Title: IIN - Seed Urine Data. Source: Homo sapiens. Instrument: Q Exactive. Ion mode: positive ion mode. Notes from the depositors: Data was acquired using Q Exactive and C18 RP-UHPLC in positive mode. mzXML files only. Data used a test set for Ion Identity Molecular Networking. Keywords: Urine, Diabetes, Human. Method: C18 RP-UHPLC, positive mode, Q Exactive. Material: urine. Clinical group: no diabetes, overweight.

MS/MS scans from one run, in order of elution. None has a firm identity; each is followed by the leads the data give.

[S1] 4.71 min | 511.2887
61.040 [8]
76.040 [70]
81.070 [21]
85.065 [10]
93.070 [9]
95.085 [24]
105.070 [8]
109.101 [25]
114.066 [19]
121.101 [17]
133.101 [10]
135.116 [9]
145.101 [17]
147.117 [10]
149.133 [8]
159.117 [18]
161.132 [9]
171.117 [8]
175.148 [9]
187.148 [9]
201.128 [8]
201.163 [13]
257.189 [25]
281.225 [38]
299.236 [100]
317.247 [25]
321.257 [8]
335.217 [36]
C27H43O9+; most likely C27H42O9 as [M+H]+. No structure assigned.
Fragment ions: 81.070 = C6H9+; 85.065 = C5H9O+; 93.070 = C7H9+; 95.085 = C7H11+; 105.070 = C8H9+; 109.101 = C8H13+; 121.101 = C9H13+; 133.101 = C10H13+; 135.116 = C10H15+; 145.101 = C11H13+; 147.117 = C11H15+; 149.133 = C11H17+; 159.117 = C12H15+; 161.132 = C12H17+; 171.117 = C13H15+; 175.148 = C13H19+; 187.148 = C14H19+; 201.128 = C14H17O+; 201.163 = C15H21+; 257.189 = C18H25O+; 281.225 = C21H29+; 299.236 = C21H31O+; 317.247 = C21H33O2+; 321.257 = C24H33+

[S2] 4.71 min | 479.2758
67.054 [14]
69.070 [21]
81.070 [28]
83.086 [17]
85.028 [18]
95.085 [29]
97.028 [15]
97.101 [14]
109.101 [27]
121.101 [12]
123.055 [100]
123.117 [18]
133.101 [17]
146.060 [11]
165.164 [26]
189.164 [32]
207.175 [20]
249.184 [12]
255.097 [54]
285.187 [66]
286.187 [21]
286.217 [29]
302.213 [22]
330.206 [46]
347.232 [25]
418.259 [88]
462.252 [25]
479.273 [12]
Tentative composition C25H39N2O7+. A better scan would help confirm this.
Fragment ions: 67.054 = C5H7+; 69.070 = C5H9+; 81.070 = C6H9+; 83.086 = C6H11+; 85.028 = C4H5O2+; 95.085 = C7H11+; 97.028 = C5H5O2+; 97.101 = C7H13+; 109.101 = C8H13+; 121.101 = C9H13+; 123.055 = C6H7N2O+; 123.117 = C9H15+; 133.101 = C10H13+; 146.060 = C9H8NO+; 165.164 = C12H21+; 189.164 = C14H21+; 207.175 = C14H23O+; 249.184 = C16H25O2+; 255.097 = C11H15N2O5+; 286.217 = C19H28NO+; 330.206 = C20H28NO3+; 347.232 = C20H31N2O3+; 418.259 = C24H36NO5+ (loss of CH3NO2); 479.273 = C25H39N2O7+ (precursor)

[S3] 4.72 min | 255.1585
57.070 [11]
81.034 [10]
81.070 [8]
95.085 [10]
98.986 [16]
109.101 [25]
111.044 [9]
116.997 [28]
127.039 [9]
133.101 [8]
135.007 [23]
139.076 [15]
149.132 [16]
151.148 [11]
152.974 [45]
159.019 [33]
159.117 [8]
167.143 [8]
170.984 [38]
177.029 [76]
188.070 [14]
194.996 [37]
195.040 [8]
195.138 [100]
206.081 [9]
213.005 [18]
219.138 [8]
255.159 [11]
C14H23O4+; most likely C14H22O4 as [M+H]+. No structure assigned. Some main peaks are unassigned, so the spectrum may be mixed.
